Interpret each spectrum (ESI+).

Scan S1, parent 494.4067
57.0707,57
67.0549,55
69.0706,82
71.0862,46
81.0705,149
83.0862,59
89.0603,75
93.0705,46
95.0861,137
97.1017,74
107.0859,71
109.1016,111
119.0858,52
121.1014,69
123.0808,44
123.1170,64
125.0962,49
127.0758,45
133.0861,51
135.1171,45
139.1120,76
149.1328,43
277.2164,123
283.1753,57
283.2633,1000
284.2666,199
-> Likely formula C26H52O7 ([M+NH4]+, ion C26H56NO7+). Much of the strong signal is not assigned to this ion. RT 719 s.

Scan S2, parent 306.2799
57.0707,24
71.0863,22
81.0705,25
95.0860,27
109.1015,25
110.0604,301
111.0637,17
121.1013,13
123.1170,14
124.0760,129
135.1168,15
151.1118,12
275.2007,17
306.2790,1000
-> Tentatively 4-(tetradecylamino)phenol, CCCCCCCCCCCCCCNc1ccc(O)cc1 or a related isomer (C20H35NO, [M+H]+). Confidence 0.59. RT 721 s.
Peaks:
306.2790: precursor
151.1118: C10H15O+
135.1168: C10H15+
124.0760: C7H10NO+
123.1170: C9H15+
121.1013: C9H13+
110.0604: C6H8NO+
109.1015: C8H13+
95.0860: C7H11+
81.0705: C6H9+
71.0863: C5H11+
57.0707: C4H9+
Ranked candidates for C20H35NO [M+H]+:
59% 4-(tetradecylamino)phenol, CCCCCCCCCCCCCCNc1ccc(O)cc1
9% CCCCCCCCCCCCCNc1ccc(OC)cc1
8% 4-(12-methyltridecylamino)phenol, CC(C)CCCCCCCCCCCNc1ccc(O)cc1
24% other

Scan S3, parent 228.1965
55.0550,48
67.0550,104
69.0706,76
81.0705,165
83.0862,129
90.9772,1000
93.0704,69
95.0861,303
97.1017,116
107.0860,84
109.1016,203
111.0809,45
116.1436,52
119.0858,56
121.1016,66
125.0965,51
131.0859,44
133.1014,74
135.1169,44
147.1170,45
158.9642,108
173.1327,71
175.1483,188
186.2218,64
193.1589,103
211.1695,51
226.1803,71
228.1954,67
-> Ion formula C13H26NO2+; adduct and structure open. Confidence 0.99. RT 711 s.
Peaks:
228.1954: precursor
211.1695: C13H23O2+
193.1589: C13H21O+
175.1483: C13H19+
147.1170: C11H15+
135.1169: C10H15+
133.1014: C10H13+
125.0965: C8H13O+
121.1016: C9H13+
119.0858: C9H11+
116.1436: C7H18N+
111.0809: C7H11O+
109.1016: C8H13+
107.0860: C8H11+
97.1017: C7H13+
95.0861: C7H11+
93.0704: C7H9+
83.0862: C6H11+
81.0705: C6H9+
69.0706: C5H9+
67.0550: C5H7+
55.0550: C4H7+

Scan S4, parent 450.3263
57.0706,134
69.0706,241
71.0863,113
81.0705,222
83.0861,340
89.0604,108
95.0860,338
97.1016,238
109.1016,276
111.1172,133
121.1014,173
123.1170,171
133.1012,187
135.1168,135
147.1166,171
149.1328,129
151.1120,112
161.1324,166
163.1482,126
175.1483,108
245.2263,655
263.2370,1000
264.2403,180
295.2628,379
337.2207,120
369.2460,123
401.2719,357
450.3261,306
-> Best ion formula, uncertain: C23H48NO5S+. Confidence 0.73. RT 717 s.
Peaks:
450.3261: precursor
401.2719: C22H41O4S+
369.2460: C21H37O3S+
337.2207: C20H33O2S+
295.2628: C19H35O2+
245.2263: C18H29+
175.1483: C13H19+
163.1482: C12H19+
161.1324: C12H17+
151.1120: C10H15O+
149.1328: C11H17+
147.1166: C11H15+
135.1168: C10H15+
133.1012: C10H13+
123.1170: C9H15+
121.1014: C9H13+
111.1172: C8H15+
109.1016: C8H13+
97.1016: C7H13+
95.0860: C7H11+
83.0861: C6H11+
81.0705: C6H9+
71.0863: C5H11+
69.0706: C5H9+
57.0706: C4H9+

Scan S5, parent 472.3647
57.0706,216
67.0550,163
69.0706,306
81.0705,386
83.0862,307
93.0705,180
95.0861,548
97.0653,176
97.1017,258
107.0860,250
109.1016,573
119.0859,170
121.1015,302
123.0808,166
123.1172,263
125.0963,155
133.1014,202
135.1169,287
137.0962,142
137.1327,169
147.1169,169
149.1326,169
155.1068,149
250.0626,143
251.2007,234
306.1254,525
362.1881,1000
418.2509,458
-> Likely formula C26H46O6 ([M+NH4]+, ion C26H50NO6+). Confidence 0.92. RT 711 s.
Peaks:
251.2007: C16H27O2+
155.1068: C9H15O2+
149.1326: C11H17+
147.1169: C11H15+
137.1327: C10H17+
137.0962: C9H13O+
135.1169: C10H15+
133.1014: C10H13+
125.0963: C8H13O+
123.1172: C9H15+
123.0808: C8H11O+
121.1015: C9H13+
119.0859: C9H11+
109.1016: C8H13+
107.0860: C8H11+
97.1017: C7H13+
97.0653: C6H9O+
95.0861: C7H11+
93.0705: C7H9+
83.0862: C6H11+
81.0705: C6H9+
69.0706: C5H9+
67.0550: C5H7+
57.0706: C4H9+

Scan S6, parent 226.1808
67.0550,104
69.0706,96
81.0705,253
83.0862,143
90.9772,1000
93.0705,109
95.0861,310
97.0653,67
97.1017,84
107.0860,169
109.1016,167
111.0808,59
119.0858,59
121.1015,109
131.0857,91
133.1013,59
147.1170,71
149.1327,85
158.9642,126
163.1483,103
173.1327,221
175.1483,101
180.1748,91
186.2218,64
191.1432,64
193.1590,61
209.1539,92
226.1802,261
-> Ion formula C13H24NO2+; adduct and structure open. Confidence 1.00. RT 710 s.
Peaks:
226.1802: precursor
209.1539: C13H21O2+
191.1432: C13H19O+
180.1748: C12H22N+
173.1327: C13H17+
163.1483: C12H19+
149.1327: C11H17+
147.1170: C11H15+
133.1013: C10H13+
131.0857: C10H11+
121.1015: C9H13+
119.0858: C9H11+
111.0808: C7H11O+
109.1016: C8H13+
107.0860: C8H11+
97.1017: C7H13+
97.0653: C6H9O+
95.0861: C7H11+
93.0705: C7H9+
83.0862: C6H11+
81.0705: C6H9+
69.0706: C5H9+
67.0550: C5H7+

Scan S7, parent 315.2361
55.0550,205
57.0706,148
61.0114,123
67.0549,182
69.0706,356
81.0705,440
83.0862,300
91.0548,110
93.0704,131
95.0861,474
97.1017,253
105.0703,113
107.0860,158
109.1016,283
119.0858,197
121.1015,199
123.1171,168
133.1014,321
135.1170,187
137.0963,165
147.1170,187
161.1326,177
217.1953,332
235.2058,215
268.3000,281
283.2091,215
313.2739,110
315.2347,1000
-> Neutral losses: CH4O to 283.2091. Ranked ion formulas (unconfirmed): C18H35O2S+ (95% of fragment height). The first would be C18H34O2S as [M+H]+. Under C18H35O2S+: assigned ions: 283.2091 C17H31OS+, 235.2058 C16H27O+, 217.1953 C16H25+, 161.1326 C12H17+, 147.1170 C11H15+, 137.0963 C9H13O+, 135.1170 C10H15+, 133.1014 C10H13+, 123.1171 C9H15+, 121.1015 C9H13+, 119.0858 C9H11+, 109.1016 C8H13+, 107.0860 C8H11+, 105.0703 C8H9+, 97.1017 C7H13+, 95.0861 C7H11+, 93.0704 C7H9+, 91.0548 C7H7+, 83.0862 C6H11+, 81.0705 C6H9+, 69.0706 C5H9+, 67.0549 C5H7+, 61.0114 C2H5S+, 57.0706 C4H9+, 55.0550 C4H7+. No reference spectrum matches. RT 713 s.

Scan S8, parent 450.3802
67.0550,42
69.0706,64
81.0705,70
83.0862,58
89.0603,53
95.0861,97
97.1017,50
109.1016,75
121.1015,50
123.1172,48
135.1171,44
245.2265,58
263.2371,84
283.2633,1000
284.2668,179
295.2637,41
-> Ion formula C24H52NO6+; adduct and structure open. Much of the strong signal is not assigned to this ion. RT 720 s.

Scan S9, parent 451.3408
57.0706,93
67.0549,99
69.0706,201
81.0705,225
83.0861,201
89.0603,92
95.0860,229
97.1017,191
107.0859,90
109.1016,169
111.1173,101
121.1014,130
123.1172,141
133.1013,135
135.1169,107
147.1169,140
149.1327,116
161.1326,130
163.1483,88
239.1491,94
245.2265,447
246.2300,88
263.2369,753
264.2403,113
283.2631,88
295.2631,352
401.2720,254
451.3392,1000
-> By mass alone: 163.1483 C12H19+, 161.1326 C12H17+, 149.1327 C11H17+, 147.1169 C11H15+, 135.1169 C10H15+, 133.1013 C10H13+, 123.1172 C9H15+, 121.1014 C9H13+, 111.1173 C8H15+, 109.1016 C8H13+, 107.0859 C8H11+, 97.1017 C7H13+, 95.0860 C7H11+, 89.0603 C4H9O2+, 83.0861 C6H11+, 81.0705 C6H9+, 69.0706 C5H9+, 67.0549 C5H7+, 57.0706 C4H9+. Ranked ion formulas (unconfirmed): C27H47O5+ (90% of fragment height). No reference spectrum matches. RT 717 s.

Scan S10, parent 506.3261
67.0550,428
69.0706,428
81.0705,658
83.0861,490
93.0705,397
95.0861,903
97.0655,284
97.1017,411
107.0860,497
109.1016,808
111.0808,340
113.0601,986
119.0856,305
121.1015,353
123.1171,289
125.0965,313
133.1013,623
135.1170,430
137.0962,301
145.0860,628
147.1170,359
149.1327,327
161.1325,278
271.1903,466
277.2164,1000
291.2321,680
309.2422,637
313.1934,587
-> Ranked ion formulas (unconfirmed): C25H49NO7P+ (100% of fragment height). The first would be C25H48NO7P as [M+H]+. Under C25H49NO7P+: main product ions: 313.1934 C17H30O3P+, 309.2422 C19H33O3+, 291.2321 C19H31O2+, 277.2164 C18H29O2+, 271.1903 C15H27O4+, 161.1325 C12H17+, 149.1327 C11H17+, 147.1170 C11H15+, 145.0860 C7H13O3+, 137.0962 C9H13O+, 135.1170 C10H15+, 133.1013 C10H13+, 125.0965 C8H13O+, 123.1171 C9H15+, 121.1015 C9H13+, 119.0856 C9H11+, 113.0601 C6H9O2+, 111.0808 C7H11O+, 109.1016 C8H13+, 107.0860 C8H11+, 97.1017 C7H13+, 97.0655 C6H9O+, 95.0861 C7H11+, 93.0705 C7H9+, 83.0861 C6H11+, 81.0705 C6H9+, 69.0706 C5H9+, 67.0550 C5H7+. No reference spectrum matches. RT 714 s.

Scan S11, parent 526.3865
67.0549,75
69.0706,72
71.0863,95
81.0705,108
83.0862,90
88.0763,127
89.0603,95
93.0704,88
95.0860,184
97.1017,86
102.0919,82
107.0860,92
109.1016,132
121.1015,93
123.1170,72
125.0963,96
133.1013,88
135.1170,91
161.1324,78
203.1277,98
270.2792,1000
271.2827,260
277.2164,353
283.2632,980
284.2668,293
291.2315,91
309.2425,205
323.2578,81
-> By mass alone: 161.1324 C12H17+, 135.1170 C10H15+, 133.1013 C10H13+, 123.1170 C9H15+, 121.1015 C9H13+, 109.1016 C8H13+, 107.0860 C8H11+, 102.0919 C5H12NO+, 97.1017 C7H13+, 95.0860 C7H11+, 93.0704 C7H9+, 89.0603 C4H9O2+, 88.0763 C4H10NO+, 83.0862 C6H11+, 81.0705 C6H9+, 71.0863 C5H11+, 69.0706 C5H9+, 67.0549 C5H7+. Ranked ion formulas (unconfirmed): C28H52N3O6+ (88% of fragment height). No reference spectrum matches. RT 712 s.

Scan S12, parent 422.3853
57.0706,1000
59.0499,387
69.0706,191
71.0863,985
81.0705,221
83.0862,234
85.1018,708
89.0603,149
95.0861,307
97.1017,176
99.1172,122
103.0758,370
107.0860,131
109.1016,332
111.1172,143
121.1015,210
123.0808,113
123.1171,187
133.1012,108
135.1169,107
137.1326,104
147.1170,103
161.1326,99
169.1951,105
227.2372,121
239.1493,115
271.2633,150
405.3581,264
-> Likely formula C23H48O5 ([M+NH4]+, ion C23H52NO5+). Class: Organooxygen compounds. Confidence 0.87. RT 719 s.
Peaks:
405.3581: C23H49O5+
227.2372: C15H31O+
169.1951: C12H25+
161.1326: C12H17+
147.1170: C11H15+
137.1326: C10H17+
135.1169: C10H15+
133.1012: C10H13+
123.1171: C9H15+
123.0808: C8H11O+
121.1015: C9H13+
111.1172: C8H15+
109.1016: C8H13+
107.0860: C8H11+
103.0758: C5H11O2+
99.1172: C7H15+
97.1017: C7H13+
95.0861: C7H11+
85.1018: C6H13+
83.0862: C6H11+
81.0705: C6H9+
71.0863: C5H11+
69.0706: C5H9+
59.0499: C3H7O+
57.0706: C4H9+

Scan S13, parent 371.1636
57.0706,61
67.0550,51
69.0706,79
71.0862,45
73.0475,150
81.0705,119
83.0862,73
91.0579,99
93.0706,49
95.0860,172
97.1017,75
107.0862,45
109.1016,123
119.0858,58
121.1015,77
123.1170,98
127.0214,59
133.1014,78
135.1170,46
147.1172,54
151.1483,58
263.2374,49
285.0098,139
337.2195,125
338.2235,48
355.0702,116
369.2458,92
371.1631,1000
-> Best ion formula, uncertain: C20H28KO4+. A better scan would help confirm this. Confidence 0.82. RT 718 s.
Peaks:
371.1631: precursor
151.1483: C11H19+
147.1172: C11H15+
135.1170: C10H15+
133.1014: C10H13+
123.1170: C9H15+
121.1015: C9H13+
119.0858: C9H11+
109.1016: C8H13+
107.0862: C8H11+
97.1017: C7H13+
95.0860: C7H11+
93.0706: C7H9+
83.0862: C6H11+
81.0705: C6H9+
71.0862: C5H11+
69.0706: C5H9+
67.0550: C5H7+
57.0706: C4H9+

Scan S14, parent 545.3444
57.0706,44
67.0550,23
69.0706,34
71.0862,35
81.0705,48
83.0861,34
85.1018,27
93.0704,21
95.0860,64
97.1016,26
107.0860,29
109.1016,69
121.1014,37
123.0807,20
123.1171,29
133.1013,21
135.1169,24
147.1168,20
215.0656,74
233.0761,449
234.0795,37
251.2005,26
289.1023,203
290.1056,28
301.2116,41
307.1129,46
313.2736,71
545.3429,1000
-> By mass alone: 135.1169 C10H15+, 123.1171 C9H15+, 121.1014 C9H13+, 109.1016 C8H13+, 107.0860 C8H11+, 97.1016 C7H13+, 95.0860 C7H11+, 85.1018 C6H13+, 83.0861 C6H11+, 81.0705 C6H9+, 71.0862 C5H11+, 69.0706 C5H9+, 67.0550 C5H7+, 57.0706 C4H9+. No formula scored well. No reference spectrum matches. RT 716 s.

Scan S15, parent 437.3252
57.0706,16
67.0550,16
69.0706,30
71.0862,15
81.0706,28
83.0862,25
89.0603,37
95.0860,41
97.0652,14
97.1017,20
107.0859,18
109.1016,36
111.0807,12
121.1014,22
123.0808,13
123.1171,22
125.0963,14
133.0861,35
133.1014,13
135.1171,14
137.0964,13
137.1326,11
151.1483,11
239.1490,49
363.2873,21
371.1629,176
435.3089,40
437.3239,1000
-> By mass alone: 151.1483 C11H19+, 137.1326 C10H17+, 135.1171 C10H15+, 133.1014 C10H13+, 123.1171 C9H15+, 121.1014 C9H13+, 109.1016 C8H13+, 107.0859 C8H11+, 97.1017 C7H13+, 97.0652 C6H9O+, 95.0860 C7H11+, 89.0603 C4H9O2+, 83.0862 C6H11+, 81.0706 C6H9+, 71.0862 C5H11+, 69.0706 C5H9+, 67.0550 C5H7+, 57.0706 C4H9+. No formula scored well. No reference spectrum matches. RT 721 s.

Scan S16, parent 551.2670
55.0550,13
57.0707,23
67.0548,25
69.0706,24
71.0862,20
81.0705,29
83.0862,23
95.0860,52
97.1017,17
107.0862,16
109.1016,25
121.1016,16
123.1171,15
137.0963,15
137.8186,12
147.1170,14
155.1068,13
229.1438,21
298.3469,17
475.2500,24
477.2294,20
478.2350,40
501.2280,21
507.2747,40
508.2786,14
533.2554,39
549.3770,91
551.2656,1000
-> Best ion formula, uncertain: C32H39O8+. Confidence 0.56. RT 718 s.
Peaks:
551.2656: precursor
533.2554: C32H37O7+
507.2747: C31H39O6+
501.2280: C31H33O6+
478.2350: C29H34O6+•
477.2294: C29H33O6+
475.2500: C30H35O5+
229.1438: C12H21O4+
155.1068: C9H15O2+
147.1170: C11H15+
137.0963: C9H13O+
123.1171: C9H15+
121.1016: C9H13+
109.1016: C8H13+
107.0862: C8H11+
97.1017: C7H13+
95.0860: C7H11+
83.0862: C6H11+
81.0705: C6H9+
71.0862: C5H11+
69.0706: C5H9+
67.0548: C5H7+
57.0707: C4H9+
55.0550: C4H7+

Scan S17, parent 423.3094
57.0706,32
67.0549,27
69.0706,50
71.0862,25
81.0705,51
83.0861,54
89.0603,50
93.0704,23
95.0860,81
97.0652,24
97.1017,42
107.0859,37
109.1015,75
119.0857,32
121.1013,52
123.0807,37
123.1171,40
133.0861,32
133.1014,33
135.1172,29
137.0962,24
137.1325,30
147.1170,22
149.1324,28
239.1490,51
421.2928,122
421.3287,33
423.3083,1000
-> Ion formula C23H44NaO5+; adduct and structure open. This ion alone may not settle the call. Confidence 0.95. RT 711 s.
Peaks:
423.3083: precursor
149.1324: C11H17+
147.1170: C11H15+
137.1325: C10H17+
137.0962: C9H13O+
135.1172: C10H15+
133.1014: C10H13+
123.1171: C9H15+
123.0807: C8H11O+
121.1013: C9H13+
119.0857: C9H11+
109.1015: C8H13+
107.0859: C8H11+
97.1017: C7H13+
97.0652: C6H9O+
95.0860: C7H11+
93.0704: C7H9+
83.0861: C6H11+
81.0705: C6H9+
71.0862: C5H11+
69.0706: C5H9+
67.0549: C5H7+
57.0706: C4H9+

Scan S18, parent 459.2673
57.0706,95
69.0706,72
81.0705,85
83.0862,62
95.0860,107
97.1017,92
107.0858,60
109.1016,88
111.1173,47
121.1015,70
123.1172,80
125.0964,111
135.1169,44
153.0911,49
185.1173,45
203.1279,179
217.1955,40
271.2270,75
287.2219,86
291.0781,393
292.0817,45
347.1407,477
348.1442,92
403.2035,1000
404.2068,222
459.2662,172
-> Neutral losses: C4H8 to 403.2035. Ranked ion formulas (unconfirmed): C27H40O4P+ (90% of fragment height). The first would be C27H39O4P as [M+H]+. Under C27H40O4P+: main product ions: 403.2035 C23H32O4P+, 347.1407 C19H24O4P+, 291.0781 C15H16O4P+, 217.1955 C16H25+, 135.1169 C10H15+, 125.0964 C8H13O+, 123.1172 C9H15+, 121.1015 C9H13+, 111.1173 C8H15+, 109.1016 C8H13+, 107.0858 C8H11+, 97.1017 C7H13+, 95.0860 C7H11+, 83.0862 C6H11+, 81.0705 C6H9+, 69.0706 C5H9+, 57.0706 C4H9+. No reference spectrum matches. RT 716 s.

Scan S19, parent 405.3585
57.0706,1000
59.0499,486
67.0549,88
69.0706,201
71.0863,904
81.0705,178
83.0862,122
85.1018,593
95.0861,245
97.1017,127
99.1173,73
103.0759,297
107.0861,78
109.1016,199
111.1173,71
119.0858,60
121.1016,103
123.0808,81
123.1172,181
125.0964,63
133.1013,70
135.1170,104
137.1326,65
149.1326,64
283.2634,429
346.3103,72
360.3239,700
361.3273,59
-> Best ion formula, uncertain: C23H49O5+. Confidence 0.65. RT 719 s.
Peaks:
149.1326: C11H17+
137.1326: C10H17+
135.1170: C10H15+
133.1013: C10H13+
125.0964: C8H13O+
123.1172: C9H15+
123.0808: C8H11O+
121.1016: C9H13+
119.0858: C9H11+
111.1173: C8H15+
109.1016: C8H13+
107.0861: C8H11+
103.0759: C5H11O2+
99.1173: C7H15+
97.1017: C7H13+
95.0861: C7H11+
85.1018: C6H13+
83.0862: C6H11+
81.0705: C6H9+
71.0863: C5H11+
69.0706: C5H9+
67.0549: C5H7+
59.0499: C3H7O+
57.0706: C4H9+

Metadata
Listed for the study as a whole: Synechococcus, environmental samples
Acquired on: Q Exactive HF-X
Preparation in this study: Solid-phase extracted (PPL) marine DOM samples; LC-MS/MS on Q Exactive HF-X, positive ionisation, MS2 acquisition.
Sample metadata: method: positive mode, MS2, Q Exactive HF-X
Dataset: DOM Interlab-LCMS 2021 - lab 18
MassIVE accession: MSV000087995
